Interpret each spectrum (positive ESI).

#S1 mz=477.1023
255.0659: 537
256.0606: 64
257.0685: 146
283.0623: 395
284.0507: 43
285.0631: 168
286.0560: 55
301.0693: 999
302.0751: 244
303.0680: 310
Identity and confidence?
[M+H]+ of C22H21ClN2O8; a weak lead is CN1C(=O)C(OC2OC(C(=O)O)C(O)C(O)C2O)N=C(c2ccccc2)c2cc(Cl)ccc21 or something close to it. Likely class: Organooxygen compounds. (p = 0.69). Retention time: 496 s.
Peak assignments: 303.0680 = C19H12ClN2+ | 286.0560 = C11H12NO8+ | 285.0631 = C12H14ClN2O4+ | 284.0507 = C9H15ClNO7+ | 283.0623 = C16H12ClN2O+ | 256.0606 = C14H10NO4+
Structure candidates for C22H21ClN2O8 [M+H]+, most likely first: 0.69 CN1C(=O)C(OC2OC(C(=O)O)C(O)C(O)C2O)N=C(c2ccccc2)c2cc(Cl)ccc21 | 0.31 none of these

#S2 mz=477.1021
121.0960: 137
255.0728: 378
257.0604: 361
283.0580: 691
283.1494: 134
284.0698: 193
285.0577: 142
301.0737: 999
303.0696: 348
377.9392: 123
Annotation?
Likely formula C22H21ClN2O8 ([M+H]+, ion C22H22ClN2O8+). (p = 0.74). Retention time: 500 s.
Peak assignments: 303.0696 = C19H12ClN2+ | 301.0737 = C16H14ClN2O2+ | 285.0577 = C12H13O8+ | 121.0960 = C4H13N2O2+
Structure candidates for C22H21ClN2O8 [M+H]+, most likely first: 0.45 CN1C(=O)C(OC2OC(C(=O)O)C(O)C(O)C2O)N=C(c2ccccc2)c2cc(Cl)ccc21 | 0.55 none of these

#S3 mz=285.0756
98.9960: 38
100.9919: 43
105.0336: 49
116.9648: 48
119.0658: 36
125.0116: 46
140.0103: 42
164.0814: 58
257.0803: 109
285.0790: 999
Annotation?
Mass differences fit CO to 257.0803. Formula: undetermined. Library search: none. Retention time: 520 s.

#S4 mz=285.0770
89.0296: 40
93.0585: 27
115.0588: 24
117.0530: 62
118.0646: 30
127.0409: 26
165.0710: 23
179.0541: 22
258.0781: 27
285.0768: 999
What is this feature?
Best ion formula, uncertain: C16H14ClN2O+. Retention time: 521 s.

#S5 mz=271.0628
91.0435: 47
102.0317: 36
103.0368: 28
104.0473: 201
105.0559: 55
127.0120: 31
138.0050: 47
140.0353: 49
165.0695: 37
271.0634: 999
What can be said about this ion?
Best ion formula, uncertain: C15H12ClN2O+. A better scan would help confirm this. Retention time: 538 s.

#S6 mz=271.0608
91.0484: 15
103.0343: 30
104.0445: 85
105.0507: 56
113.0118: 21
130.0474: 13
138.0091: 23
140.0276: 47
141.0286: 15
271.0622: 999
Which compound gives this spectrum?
Best ion formula, uncertain: C15H12ClN2O+. A better scan would help confirm this. Retention time: 540 s.

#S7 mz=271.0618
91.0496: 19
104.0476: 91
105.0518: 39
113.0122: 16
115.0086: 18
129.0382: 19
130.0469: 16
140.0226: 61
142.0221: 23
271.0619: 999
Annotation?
[M+H]+ of C15H11ClN2O; a weak lead is Nordiazepam, OC1=Nc2ccc(Cl)cc2C(c2ccccc2)=NC1 or something close to it. Retention time: 541 s.

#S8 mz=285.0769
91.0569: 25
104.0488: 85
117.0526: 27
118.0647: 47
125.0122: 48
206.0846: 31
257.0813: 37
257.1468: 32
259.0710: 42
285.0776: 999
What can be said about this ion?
Likely formula C16H13ClN2O ([M+H]+, ion C16H14ClN2O+). Retention time: 542 s.

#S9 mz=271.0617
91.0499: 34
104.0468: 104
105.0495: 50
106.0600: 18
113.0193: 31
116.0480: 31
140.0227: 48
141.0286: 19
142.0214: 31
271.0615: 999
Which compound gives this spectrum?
Likely formula C15H11ClN2O ([M+H]+, ion C15H12ClN2O+). Retention time: 545 s.

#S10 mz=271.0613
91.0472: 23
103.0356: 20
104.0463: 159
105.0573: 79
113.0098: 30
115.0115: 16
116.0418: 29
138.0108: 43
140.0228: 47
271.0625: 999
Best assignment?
Best ion formula, uncertain: C15H12ClN2O+. A better scan would help confirm this. Retention time: 546 s.

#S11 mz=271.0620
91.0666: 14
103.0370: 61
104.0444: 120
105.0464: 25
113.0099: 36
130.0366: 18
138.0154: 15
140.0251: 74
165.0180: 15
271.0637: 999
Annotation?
Best ion formula, uncertain: C15H12ClN2O+. A better scan would help confirm this. Retention time: 547 s.

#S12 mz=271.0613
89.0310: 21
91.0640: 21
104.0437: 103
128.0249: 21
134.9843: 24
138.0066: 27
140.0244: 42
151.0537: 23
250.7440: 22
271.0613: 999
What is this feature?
Best ion formula, uncertain: C15H12ClN2O+. A better scan would help confirm this. Retention time: 549 s.

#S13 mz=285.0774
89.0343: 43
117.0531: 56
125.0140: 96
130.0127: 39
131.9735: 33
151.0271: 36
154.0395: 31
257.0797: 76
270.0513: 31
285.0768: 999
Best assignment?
Best ion formula, uncertain: C16H14ClN2O+. A better scan would help confirm this. Retention time: 550 s.

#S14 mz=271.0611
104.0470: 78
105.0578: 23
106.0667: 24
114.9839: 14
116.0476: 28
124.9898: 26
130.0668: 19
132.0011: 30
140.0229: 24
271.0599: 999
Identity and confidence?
Best ion formula, uncertain: C15H12ClN2O+. A better scan would help confirm this. Retention time: 551 s.

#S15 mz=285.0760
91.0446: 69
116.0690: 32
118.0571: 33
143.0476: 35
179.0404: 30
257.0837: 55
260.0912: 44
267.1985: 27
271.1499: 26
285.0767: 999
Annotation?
Best ion formula, uncertain: C16H14ClN2O+. A better scan would help confirm this. Retention time: 552 s.

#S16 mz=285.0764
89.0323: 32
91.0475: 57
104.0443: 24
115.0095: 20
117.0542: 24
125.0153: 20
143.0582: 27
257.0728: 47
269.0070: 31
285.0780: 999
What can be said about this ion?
Best ion formula, uncertain: C16H14ClN2O+. Retention time: 577 s.

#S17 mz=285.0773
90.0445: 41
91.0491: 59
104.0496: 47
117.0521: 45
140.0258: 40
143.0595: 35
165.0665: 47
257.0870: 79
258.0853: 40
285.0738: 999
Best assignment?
Fragments with one fitting formula: 104.0496 C7H6N+. Formula: undetermined. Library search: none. Retention time: 611 s.

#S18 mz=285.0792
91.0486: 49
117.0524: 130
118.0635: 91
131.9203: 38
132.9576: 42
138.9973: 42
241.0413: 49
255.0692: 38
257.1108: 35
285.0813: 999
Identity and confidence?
Mass differences fit CH2O to 255.0692. Formula candidates: C8H14N4NaO6+, score 0.11. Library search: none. Retention time: 616 s.

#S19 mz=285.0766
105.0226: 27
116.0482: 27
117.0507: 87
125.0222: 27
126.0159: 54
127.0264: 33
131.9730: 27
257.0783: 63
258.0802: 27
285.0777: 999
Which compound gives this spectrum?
Best ion formula, uncertain: C16H14ClN2O+. A better scan would help confirm this. Retention time: 618 s.

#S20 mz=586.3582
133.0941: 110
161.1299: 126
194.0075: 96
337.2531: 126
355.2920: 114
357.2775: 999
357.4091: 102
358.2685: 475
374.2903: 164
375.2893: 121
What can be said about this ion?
Best ion formula, uncertain: C30H52NO10+. (p = 0.57). Retention time: 625 s.
Peak assignments: 375.2893 = C24H39O3+ | 374.2903 = C20H40NO5+ | 357.2775 = C24H37O2+
Structure candidates for C30H48O10 [M+NH4]+, most likely first: 0.15 deoxycholic acid 3-glucuronide, CC(CCC(=O)O)C1CCC2C3CCC4CC(OC5OC(C(=O)O)C(O)C(O)C5O)CCC4(C)C3CC(O)C12C | 0.13 CC(CCC(=O)O)C1CCC2C3C(O)CC4CC(OC5OC(C(=O)O)C(O)C(O)C5O)CCC4(C)C3CCC12C | 0.12 hyodeoxycholate 6-O-(beta-glucuronate), CC(CCC(=O)O)C1CCC2C3CC(OC4OC(C(=O)O)C(O)C(O)C4O)C4CC(O)CCC4(C)C3CCC12C | 0.09 deoxycholoyl-24-O-(beta-glucuronate), CC(CCC(=O)OC1OC(C(=O)O)C(O)C(O)C1O)C1CCC2C3CCC4CC(O)CCC4(C)C3CC(O)C12C | 0.51 none of these

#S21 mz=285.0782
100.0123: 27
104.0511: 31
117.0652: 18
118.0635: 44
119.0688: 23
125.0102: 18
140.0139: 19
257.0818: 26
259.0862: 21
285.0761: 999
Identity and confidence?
Best ion formula, uncertain: C16H14ClN2O+. A better scan would help confirm this. Retention time: 627 s.

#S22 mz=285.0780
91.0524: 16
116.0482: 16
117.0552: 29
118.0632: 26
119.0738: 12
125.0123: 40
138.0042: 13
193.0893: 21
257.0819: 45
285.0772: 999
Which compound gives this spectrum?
Likely formula C16H13ClN2O ([M+H]+, ion C16H14ClN2O+). (p = 0.71). Retention time: 630 s.
Peak assignments: 285.0772 = precursor | 257.0819 = C15H14ClN2+ | 118.0632 = C8H8N+ | 116.0482 = C8H6N+ | 91.0524 = C7H7+

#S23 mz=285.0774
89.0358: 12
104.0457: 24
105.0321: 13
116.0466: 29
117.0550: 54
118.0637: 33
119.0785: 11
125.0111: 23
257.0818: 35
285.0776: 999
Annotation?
Best ion formula, uncertain: C16H14ClN2O+. Retention time: 631 s.

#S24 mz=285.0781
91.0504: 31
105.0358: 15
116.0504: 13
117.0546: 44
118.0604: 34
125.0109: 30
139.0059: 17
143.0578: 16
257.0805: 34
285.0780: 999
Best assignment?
Best ion formula, uncertain: C16H14ClN2O+. A better scan would help confirm this. Retention time: 633 s.

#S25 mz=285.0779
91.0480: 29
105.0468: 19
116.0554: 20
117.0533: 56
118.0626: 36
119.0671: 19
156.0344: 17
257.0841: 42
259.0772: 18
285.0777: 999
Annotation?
Best ion formula, uncertain: C16H14ClN2O+. A better scan would help confirm this. Retention time: 634 s.

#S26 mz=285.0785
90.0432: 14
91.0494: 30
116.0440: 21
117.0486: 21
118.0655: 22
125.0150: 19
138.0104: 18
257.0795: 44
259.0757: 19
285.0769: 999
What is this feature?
Best ion formula, uncertain: C16H14ClN2O+. A better scan would help confirm this. Retention time: 635 s.

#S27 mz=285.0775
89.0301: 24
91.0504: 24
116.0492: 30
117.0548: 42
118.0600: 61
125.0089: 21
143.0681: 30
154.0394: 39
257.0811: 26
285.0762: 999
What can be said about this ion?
Best ion formula, uncertain: C16H14ClN2O+. Retention time: 636 s.

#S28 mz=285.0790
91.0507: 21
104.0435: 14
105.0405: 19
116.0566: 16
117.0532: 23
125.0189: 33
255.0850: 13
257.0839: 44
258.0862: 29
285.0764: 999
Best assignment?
Best ion formula, uncertain: C16H14ClN2O+. A better scan would help confirm this. Retention time: 637 s.

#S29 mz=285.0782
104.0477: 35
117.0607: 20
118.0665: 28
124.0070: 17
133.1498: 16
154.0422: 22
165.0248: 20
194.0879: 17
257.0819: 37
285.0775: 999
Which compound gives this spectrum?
Best ion formula, uncertain: C16H14ClN2O+. Retention time: 638 s.

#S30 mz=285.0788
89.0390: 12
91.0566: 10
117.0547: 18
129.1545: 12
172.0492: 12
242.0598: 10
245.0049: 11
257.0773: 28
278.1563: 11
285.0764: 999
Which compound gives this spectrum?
Best ion formula, uncertain: C16H14ClN2O+. A better scan would help confirm this. Retention time: 639 s.

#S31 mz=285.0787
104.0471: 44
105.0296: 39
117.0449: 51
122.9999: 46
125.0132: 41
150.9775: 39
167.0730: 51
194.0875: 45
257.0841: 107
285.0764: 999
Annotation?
Mass differences fit CO to 257.0841. Formula: undetermined. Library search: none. Retention time: 646 s.

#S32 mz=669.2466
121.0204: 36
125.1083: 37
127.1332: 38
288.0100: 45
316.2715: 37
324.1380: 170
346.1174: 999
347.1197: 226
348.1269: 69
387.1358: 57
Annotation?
Likely Gliclazide, Cc1ccc(S(=O)(=O)NC(=O)NN2CC3CCCC3C2)cc1 (C15H21N3O3S, [2M+Na]+). Likely class: Benzene and substituted derivatives. This ion alone may not settle the call. (p = 0.86). Retention time: 650 s.

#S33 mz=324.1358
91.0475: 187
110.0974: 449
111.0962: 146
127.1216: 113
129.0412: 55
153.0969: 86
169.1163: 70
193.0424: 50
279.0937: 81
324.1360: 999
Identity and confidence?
Likely Gliclazide, Cc1ccc(S(=O)(=O)NC(=O)NN2CC3CCCC3C2)cc1 (C15H21N3O3S, [M+H]+). Likely class: Benzene and substituted derivatives. (p = 0.87). Retention time: 657 s.
Peak assignments: 324.1360 = precursor | 193.0424 = C9H9N2OS+ | 127.1216 = C7H15N2+ | 110.0974 = C7H12N+
Structure candidates for C15H21N3O3S [M+H]+, most likely first: 0.87 Gliclazide, Cc1ccc(S(=O)(=O)NC(=O)NN2CC3CCCC3C2)cc1 | 0.11 Cc1ccccc1S(=O)(=O)NC(=O)NN1CC2CCCC2C1 | 0.02 none of these

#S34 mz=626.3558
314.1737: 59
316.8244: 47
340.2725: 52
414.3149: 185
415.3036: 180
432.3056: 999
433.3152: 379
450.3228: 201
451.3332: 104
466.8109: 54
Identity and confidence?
Likely formula C32H51NO11 ([M+H]+, ion C32H52NO11+). Likely class: Steroids and steroid derivatives. A better scan would help confirm this. (p = 0.89). Retention time: 662 s.
Peak assignments: 450.3228 = C26H44NO5+ | 433.3152 = C23H45O7+ | 415.3036 = C23H43O6+ | 414.3149 = C30H40N+ | 314.1737 = C19H24NO3+
Structure candidates for C32H51NO11 [M+H]+, most likely first: 0.21 Glycochenodeoxycholic acid 3-glucuronide, CC(CCC(=O)NCC(=O)O)C1CCC2C3C(O)CC4CC(OC5OC(C(=O)O)C(O)C(O)C5O)CCC4(C)C3CCC12C | 0.04 CC(CCC(=O)NCC(=O)O)C1CCC2C3CCC4CC(OC5OC(C(=O)O)C(O)C(O)C5O)CCC4(C)C3CC(O)C12C (in silico) | 0.75 none of these

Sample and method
Species: Homo sapiens
Instrument: micrOTOF-Q II
Preparation in this study: Venous blood extracted with acetonitrile-methanol (1:1); reverse phase C18 LC, electrospray positive mode on a micrOTOF-Q II.
Material: blood
Extract: acetonitrile-methanol (1:1)
Method: reverse phase C18, ESI positive, micrOTOF-Q II
Clinical group: COVID-19 (SARS-CoV-2), hospitalized
Study: Randomized clinical trial for the treatment of moderate to severe cases of the disease caused by the new coronavirus-2019 with chloroquine and placebo versus chloroquine and colchicine
Keywords: SARS-CoV-2, Covid-19, chloroquine, colchicine, CoronaMassKB
